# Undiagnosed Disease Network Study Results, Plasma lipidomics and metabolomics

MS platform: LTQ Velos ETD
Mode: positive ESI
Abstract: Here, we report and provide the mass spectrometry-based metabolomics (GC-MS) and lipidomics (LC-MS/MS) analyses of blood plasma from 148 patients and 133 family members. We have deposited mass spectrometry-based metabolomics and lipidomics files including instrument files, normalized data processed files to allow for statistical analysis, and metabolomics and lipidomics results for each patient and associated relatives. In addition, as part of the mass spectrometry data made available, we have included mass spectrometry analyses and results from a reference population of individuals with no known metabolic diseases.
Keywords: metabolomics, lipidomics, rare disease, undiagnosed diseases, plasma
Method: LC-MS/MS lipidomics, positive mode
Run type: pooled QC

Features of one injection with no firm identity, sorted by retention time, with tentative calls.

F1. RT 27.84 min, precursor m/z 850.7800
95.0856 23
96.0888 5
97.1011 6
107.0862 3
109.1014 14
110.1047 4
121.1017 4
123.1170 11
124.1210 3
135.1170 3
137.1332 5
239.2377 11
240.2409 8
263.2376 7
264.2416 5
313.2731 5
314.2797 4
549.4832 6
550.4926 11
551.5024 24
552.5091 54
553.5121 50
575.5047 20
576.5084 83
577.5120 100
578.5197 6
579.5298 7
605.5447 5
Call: Ion formula C53H102NO6+; adduct and structure open. What was isolated is the M+2 isotope of that ion.

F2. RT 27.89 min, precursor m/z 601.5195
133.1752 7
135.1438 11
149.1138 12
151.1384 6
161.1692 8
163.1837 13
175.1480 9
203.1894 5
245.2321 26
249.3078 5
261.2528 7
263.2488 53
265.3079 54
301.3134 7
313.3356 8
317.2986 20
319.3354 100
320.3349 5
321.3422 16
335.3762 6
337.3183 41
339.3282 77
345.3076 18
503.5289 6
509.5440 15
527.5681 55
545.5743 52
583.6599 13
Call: Best ion formula, uncertain: C39H69O4+.

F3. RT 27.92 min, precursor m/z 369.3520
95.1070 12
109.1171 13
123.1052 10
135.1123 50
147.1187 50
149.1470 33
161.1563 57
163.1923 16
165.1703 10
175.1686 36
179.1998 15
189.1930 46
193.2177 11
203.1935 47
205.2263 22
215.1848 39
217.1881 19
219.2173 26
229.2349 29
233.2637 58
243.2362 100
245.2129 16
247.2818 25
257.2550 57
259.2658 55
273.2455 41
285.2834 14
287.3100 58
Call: Ion formula C27H45+; adduct and structure open. This scan alone may not settle the call. Some main peaks are unassigned, so the spectrum may be mixed.

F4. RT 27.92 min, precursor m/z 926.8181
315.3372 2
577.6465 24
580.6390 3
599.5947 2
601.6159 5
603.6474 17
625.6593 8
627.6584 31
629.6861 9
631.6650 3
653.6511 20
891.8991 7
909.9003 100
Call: Ion formula C59H108NO6+; adduct and structure open. This scan alone may not settle the call. Some main peaks are unassigned, so the spectrum may be mixed.

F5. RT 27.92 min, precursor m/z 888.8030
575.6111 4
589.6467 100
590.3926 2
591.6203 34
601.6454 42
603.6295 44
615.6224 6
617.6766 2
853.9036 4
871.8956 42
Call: Best ion formula, uncertain: C56H106NO6+.

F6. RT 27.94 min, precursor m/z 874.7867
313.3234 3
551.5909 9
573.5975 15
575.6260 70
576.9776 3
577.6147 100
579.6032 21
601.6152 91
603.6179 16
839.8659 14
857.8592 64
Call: Best ion formula, uncertain: C55H104NO6+. (p = 0.64).
Peak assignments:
573.5975 C40H77O+

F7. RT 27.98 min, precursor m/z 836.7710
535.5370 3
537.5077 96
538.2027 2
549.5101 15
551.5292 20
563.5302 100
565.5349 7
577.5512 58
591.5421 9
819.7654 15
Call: Ion formula C52H102NO6+; adduct and structure open. This scan alone may not settle the call.

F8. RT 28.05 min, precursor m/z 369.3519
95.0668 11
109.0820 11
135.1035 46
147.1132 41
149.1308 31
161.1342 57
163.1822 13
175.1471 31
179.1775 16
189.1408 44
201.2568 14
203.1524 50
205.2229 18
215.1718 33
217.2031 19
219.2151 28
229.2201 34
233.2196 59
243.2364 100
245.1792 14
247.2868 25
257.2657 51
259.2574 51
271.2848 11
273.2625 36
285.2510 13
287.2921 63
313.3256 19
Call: Best ion formula, uncertain: C27H45+. This scan alone may not settle the call. Some main peaks are unassigned, so the spectrum may be mixed.

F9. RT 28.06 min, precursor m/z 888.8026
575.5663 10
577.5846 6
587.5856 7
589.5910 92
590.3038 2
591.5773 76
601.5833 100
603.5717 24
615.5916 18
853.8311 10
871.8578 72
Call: Ion formula C56H106NO6+; adduct and structure open. Likely class: Glycerolipids. This scan alone may not settle the call. (p = 0.94).
Peak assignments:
589.5910 C40H77O2+
601.5833 C40H75NO2+•
603.5717 C40H75O3+
615.5916 C38H79O5+

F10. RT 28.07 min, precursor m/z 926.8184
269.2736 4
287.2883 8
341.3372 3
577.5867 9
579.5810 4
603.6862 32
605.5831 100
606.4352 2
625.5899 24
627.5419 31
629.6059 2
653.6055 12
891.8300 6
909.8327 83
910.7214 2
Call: Best ion formula, uncertain: C59H108NO6+. This scan alone may not settle the call.

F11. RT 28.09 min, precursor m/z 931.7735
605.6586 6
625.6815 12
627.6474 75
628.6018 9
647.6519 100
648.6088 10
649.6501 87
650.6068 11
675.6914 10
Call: C59H104NaO6+; most likely C59H104O6 as [M+Na]+. No structure assigned. This scan alone may not settle the call. (p = 0.90).
Peak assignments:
605.6586 C42H85O+
627.6474 C44H83O+
647.6519 C47H83+
649.6501 C43H85O3+

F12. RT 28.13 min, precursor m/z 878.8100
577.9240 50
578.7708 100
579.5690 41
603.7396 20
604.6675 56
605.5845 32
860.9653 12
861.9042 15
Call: Best ion formula, uncertain: C55H106NO6+. What was isolated is the M+2 isotope of that ion.

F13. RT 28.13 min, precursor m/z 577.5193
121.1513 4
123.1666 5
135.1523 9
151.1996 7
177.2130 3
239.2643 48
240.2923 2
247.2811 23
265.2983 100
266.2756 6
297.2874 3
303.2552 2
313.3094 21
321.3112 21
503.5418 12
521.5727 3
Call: Ion formula C37H69O4+; adduct and structure open. This scan alone may not settle the call.

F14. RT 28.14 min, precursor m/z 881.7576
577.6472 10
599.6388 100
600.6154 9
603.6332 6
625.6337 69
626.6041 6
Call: Ion formula C55H102NaO6+; adduct and structure open. This scan alone may not settle the call.

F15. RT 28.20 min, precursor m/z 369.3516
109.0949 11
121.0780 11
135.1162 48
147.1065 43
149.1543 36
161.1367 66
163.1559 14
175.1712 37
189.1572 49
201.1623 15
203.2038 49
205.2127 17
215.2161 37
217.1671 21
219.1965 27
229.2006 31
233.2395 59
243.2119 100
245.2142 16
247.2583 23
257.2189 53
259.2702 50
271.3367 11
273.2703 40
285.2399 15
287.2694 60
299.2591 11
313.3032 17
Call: Best ion formula, uncertain: C27H45+. Some main peaks are unassigned, so the spectrum may be mixed.

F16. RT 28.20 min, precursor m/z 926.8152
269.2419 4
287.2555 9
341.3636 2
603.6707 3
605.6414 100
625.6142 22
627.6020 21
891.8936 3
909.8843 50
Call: Best ion formula, uncertain: C59H108NO6+.

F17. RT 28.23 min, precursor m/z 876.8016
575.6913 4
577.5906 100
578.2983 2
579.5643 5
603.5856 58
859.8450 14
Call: C55H106NO6+; most likely C55H102O6 as [M+NH4]+. No structure assigned. This scan alone may not settle the call. (p = 0.75).
Peak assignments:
577.5906 C39H77O2+

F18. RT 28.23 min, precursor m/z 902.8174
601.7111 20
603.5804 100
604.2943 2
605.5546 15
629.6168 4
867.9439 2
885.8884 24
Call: Best ion formula, uncertain: C57H108NO6+.

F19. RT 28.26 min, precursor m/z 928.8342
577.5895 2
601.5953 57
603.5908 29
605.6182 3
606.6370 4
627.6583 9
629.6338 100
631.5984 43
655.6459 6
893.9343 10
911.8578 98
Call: Ion formula C59H110NO6+; adduct and structure open. This scan alone may not settle the call.
